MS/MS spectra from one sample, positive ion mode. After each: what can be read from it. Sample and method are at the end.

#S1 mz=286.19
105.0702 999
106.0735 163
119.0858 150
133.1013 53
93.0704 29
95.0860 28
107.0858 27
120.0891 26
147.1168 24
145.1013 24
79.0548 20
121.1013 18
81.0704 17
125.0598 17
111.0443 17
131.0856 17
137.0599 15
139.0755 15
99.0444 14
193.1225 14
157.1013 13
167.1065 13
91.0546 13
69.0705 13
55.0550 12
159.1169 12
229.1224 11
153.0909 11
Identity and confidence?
Small ions: 119.0858 C9H11+, 105.0702 C8H9+. No confident formula. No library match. RT 4.0 min.

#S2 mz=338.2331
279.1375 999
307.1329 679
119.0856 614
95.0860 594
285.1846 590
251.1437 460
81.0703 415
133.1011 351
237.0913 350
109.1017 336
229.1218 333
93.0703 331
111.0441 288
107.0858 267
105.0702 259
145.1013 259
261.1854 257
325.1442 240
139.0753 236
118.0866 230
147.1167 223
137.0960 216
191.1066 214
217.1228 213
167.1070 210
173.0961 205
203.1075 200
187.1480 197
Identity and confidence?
Small ions: 167.1070 C10H15O2+, 137.0960 C9H13O+, 119.0856 C9H11+, 118.0866 C5H12NO2+, 111.0441 C6H7O2+, 109.1017 C8H13+, 107.0858 C8H11+, 105.0702 C8H9+, 95.0860 C7H11+, 93.0703 C7H9+, 81.0703 C6H9+. No confident formula. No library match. RT 4.0 min.

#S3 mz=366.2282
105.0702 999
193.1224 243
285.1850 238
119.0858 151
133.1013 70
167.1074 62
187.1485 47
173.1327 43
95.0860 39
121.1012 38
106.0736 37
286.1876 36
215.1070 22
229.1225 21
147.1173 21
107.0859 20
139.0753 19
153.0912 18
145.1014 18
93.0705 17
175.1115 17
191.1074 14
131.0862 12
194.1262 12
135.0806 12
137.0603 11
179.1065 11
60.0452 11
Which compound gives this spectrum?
Small ions: 119.0858 C9H11+, 105.0702 C8H9+. No confident formula. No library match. RT 4.0 min.

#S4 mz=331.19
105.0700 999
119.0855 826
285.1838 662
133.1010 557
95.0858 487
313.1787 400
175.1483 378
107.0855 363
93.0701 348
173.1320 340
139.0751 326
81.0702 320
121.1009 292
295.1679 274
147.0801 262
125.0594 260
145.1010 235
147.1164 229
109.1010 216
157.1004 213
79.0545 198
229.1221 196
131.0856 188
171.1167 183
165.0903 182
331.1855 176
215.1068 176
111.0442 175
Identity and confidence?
Small ions: 171.1167 C13H15+, 147.0801 C10H11O+, 125.0594 C7H9O2+, 119.0855 C9H11+, 111.0442 C6H7O2+, 109.1010 C8H13+, 107.0855 C8H11+, 105.0700 C8H9+, 95.0858 C7H11+, 93.0701 C7H9+, 81.0702 C6H9+, 79.0545 C6H7+. No confident formula. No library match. RT 4.0 min.

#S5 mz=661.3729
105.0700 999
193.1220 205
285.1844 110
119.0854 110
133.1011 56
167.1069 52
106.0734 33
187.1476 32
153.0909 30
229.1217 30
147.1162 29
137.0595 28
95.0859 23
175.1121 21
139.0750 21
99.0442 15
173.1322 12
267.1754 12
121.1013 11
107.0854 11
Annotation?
Small ions: 167.1069 C10H15O2+, 119.0854 C9H11+, 105.0700 C8H9+. No confident formula. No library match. RT 4.0 min.

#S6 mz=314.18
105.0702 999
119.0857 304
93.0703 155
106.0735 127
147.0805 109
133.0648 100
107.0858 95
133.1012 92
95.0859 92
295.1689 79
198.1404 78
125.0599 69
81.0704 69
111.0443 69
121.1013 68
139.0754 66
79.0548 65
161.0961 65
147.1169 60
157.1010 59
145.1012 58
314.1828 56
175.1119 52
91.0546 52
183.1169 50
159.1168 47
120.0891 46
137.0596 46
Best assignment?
Small ions: 125.0599 C7H9O2+, 119.0857 C9H11+, 111.0443 C6H7O2+, 107.0858 C8H11+, 105.0702 C8H9+, 95.0859 C7H11+, 93.0703 C7H9+, 91.0546 C7H7+, 81.0704 C6H9+, 79.0548 C6H7+. No confident formula. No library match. RT 4.0 min.

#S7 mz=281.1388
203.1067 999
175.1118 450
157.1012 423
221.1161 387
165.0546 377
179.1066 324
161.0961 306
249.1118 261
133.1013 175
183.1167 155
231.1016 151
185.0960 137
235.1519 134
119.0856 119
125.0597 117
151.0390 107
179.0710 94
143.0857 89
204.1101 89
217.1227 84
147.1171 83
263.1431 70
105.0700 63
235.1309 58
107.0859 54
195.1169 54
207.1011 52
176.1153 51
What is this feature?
Small ions: 157.1012 C12H13+, 143.0857 C11H11+, 125.0597 C7H9O2+, 119.0856 C9H11+, 107.0859 C8H11+, 105.0700 C8H9+. No confident formula. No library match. RT 4.0 min.

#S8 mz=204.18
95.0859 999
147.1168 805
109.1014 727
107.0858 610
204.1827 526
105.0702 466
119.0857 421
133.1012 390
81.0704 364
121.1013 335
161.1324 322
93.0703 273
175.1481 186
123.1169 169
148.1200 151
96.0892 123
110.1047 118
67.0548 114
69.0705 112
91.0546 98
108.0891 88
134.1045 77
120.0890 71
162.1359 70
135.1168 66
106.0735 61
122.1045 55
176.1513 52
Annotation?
No confident formula. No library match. RT 4.0 min.

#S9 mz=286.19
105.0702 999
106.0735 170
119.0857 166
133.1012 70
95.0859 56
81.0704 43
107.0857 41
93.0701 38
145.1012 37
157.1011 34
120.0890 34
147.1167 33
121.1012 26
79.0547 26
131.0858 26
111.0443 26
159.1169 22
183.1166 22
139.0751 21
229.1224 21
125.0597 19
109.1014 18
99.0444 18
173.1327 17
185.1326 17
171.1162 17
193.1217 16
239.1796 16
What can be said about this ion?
Small ions: 119.0857 C9H11+, 105.0702 C8H9+, 95.0859 C7H11+. No confident formula. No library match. RT 4.0 min.

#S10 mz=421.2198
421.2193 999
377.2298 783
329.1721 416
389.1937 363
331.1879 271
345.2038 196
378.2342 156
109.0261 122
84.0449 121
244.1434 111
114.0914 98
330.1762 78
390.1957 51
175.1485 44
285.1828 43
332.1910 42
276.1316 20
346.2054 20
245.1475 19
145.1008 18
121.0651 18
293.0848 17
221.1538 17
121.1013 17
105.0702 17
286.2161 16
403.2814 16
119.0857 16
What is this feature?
Small ions: 114.0914 C6H12NO+, 84.0449 C4H6NO+. Commonly read as 84.0449 (glutamate or glutamine fragment), though other structures fit. No confident formula. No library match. RT 4.0 min.

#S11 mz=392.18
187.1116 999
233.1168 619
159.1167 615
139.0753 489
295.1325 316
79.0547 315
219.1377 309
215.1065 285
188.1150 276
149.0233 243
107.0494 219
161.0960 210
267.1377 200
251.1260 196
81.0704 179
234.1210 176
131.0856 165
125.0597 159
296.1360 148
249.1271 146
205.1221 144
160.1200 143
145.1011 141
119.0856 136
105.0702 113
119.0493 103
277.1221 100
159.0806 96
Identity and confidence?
Ion formula probably C21H27O7+. The selected precursor is its M+1 isotope peak. RT 4.0 min.

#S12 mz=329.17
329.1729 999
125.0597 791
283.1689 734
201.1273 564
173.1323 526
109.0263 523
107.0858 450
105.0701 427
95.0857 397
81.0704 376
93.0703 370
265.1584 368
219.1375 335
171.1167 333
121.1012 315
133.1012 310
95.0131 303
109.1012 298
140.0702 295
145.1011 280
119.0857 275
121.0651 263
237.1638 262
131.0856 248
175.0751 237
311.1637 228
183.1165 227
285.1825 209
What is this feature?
Small ions: 171.1167 C13H15+, 140.0702 C7H10NO2+, 125.0597 C7H9O2+, 121.0651 C8H9O+, 119.0857 C9H11+, 109.1012 C8H13+, 107.0858 C8H11+, 105.0701 C8H9+, 95.0857 C7H11+, 95.0131 C5H3O2+, 93.0703 C7H9+, 81.0704 C6H9+. No confident formula. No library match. RT 4.0 min.

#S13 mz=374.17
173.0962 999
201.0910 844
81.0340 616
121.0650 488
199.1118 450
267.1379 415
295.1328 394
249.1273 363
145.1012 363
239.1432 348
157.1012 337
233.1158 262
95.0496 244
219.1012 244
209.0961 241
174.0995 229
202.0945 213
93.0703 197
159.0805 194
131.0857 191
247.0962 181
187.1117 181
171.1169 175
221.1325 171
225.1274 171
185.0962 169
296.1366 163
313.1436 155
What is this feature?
Small ions: 171.1169 C13H15+, 157.1012 C12H13+, 121.0650 C8H9O+, 95.0496 C6H7O+, 93.0703 C7H9+, 81.0340 C5H5O+. No confident formula. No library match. RT 4.1 min.

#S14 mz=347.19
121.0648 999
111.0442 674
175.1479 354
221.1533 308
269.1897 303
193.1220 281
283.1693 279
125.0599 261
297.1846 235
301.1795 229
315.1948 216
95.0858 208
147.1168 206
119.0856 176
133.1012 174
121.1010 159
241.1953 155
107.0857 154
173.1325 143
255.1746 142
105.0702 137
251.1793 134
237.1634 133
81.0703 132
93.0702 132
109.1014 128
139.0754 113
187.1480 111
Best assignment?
Small ions: 173.1325 C13H17+, 125.0599 C7H9O2+, 121.0648 C8H9O+, 119.0856 C9H11+, 111.0442 C6H7O2+, 109.1014 C8H13+, 107.0857 C8H11+, 105.0702 C8H9+, 95.0858 C7H11+, 93.0702 C7H9+, 81.0703 C6H9+. No confident formula. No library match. RT 4.1 min.

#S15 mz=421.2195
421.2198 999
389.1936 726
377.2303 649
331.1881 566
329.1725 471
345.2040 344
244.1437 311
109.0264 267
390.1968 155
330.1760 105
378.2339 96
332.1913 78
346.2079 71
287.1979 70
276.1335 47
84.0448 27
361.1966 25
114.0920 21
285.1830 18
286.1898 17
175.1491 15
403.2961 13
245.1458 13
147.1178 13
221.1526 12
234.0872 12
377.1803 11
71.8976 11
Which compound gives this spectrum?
No confident formula. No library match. RT 4.1 min.

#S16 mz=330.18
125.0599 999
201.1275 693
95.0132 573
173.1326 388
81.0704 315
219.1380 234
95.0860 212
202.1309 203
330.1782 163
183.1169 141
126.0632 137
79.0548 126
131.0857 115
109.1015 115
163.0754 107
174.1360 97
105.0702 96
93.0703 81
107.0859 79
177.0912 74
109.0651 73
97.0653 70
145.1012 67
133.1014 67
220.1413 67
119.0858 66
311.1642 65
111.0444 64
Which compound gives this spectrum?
Small ions: 173.1326 C13H17+, 125.0599 C7H9O2+, 119.0858 C9H11+, 111.0444 C6H7O2+, 109.1015 C8H13+, 109.0651 C7H9O+, 107.0859 C8H11+, 105.0702 C8H9+, 97.0653 C6H9O+, 95.0860 C7H11+, 95.0132 C5H3O2+, 93.0703 C7H9+, 81.0704 C6H9+, 79.0548 C6H7+. No confident formula. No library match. RT 4.1 min.

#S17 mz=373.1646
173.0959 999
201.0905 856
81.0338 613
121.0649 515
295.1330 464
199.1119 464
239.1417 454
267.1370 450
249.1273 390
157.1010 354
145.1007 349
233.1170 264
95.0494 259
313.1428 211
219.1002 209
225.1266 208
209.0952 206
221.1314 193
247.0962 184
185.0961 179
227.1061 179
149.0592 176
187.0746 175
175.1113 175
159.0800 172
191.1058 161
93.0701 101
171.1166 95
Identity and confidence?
Small ions: 171.1166 C13H15+, 157.1010 C12H13+, 121.0649 C8H9O+, 95.0494 C6H7O+, 93.0701 C7H9+, 81.0338 C5H5O+. No confident formula. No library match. RT 4.1 min.

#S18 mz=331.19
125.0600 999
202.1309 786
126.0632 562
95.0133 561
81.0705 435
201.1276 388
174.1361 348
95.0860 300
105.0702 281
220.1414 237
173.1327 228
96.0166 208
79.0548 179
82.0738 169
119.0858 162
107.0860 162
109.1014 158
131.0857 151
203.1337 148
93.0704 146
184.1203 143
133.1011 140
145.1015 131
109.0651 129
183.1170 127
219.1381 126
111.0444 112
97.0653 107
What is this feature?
Small ions: 173.1327 C13H17+, 125.0600 C7H9O2+, 119.0858 C9H11+, 111.0444 C6H7O2+, 109.1014 C8H13+, 109.0651 C7H9O+, 107.0860 C8H11+, 105.0702 C8H9+, 97.0653 C6H9O+, 95.0860 C7H11+, 95.0133 C5H3O2+, 93.0704 C7H9+, 81.0705 C6H9+, 79.0548 C6H7+. No confident formula. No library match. RT 4.1 min.

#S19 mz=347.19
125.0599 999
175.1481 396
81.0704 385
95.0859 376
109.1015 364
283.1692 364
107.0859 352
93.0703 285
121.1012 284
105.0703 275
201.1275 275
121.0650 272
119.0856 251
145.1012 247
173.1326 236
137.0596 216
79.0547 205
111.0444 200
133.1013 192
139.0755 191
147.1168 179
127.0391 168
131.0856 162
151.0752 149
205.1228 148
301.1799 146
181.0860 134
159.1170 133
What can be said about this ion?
Small ions: 173.1326 C13H17+, 139.0755 C8H11O2+, 127.0391 C6H7O3+, 125.0599 C7H9O2+, 121.0650 C8H9O+, 119.0856 C9H11+, 111.0444 C6H7O2+, 109.1015 C8H13+, 107.0859 C8H11+, 105.0703 C8H9+, 95.0859 C7H11+, 93.0703 C7H9+, 81.0704 C6H9+, 79.0547 C6H7+. No confident formula. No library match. RT 4.1 min.

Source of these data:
Source: Euphorbiaceae
MS platform: Q-Exactive Plus
Preparation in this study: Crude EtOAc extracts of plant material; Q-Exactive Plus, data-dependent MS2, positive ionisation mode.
Setting: New Caledonia
Material: plant crude extract
Method: Q-Exactive Plus, ddMS2, positive mode
Extract: ethyl acetate
Study: New Caledonian Euphorbiaceae part1
